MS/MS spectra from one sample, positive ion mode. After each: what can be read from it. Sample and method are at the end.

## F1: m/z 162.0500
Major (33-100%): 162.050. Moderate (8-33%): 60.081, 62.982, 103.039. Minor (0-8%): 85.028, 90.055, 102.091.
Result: Low-mass fragments fit 90.055 C3H8NO2+. Elutes at 17 s.

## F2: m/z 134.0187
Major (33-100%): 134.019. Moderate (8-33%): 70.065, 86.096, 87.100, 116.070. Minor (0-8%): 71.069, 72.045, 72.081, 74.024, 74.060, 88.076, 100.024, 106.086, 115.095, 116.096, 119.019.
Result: No annotation. Elutes at 17 s.

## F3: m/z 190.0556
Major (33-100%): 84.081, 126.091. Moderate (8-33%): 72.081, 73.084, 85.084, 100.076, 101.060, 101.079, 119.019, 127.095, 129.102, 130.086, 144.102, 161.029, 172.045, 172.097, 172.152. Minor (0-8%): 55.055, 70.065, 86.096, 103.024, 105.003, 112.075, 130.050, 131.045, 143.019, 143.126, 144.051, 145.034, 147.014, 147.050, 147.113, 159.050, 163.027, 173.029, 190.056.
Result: Low-mass fragments fit 55.055 C4H7+. Elutes at 20 s.

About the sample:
Sample origin: Homo sapiens
Acquired on: Q Exactive
Study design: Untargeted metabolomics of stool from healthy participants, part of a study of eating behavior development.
Run details: material: stool; method: C18 RP-UHPLC, Q Exactive, positive mode; clinical group: healthy; extract: ethanol-water (9:1)
Project: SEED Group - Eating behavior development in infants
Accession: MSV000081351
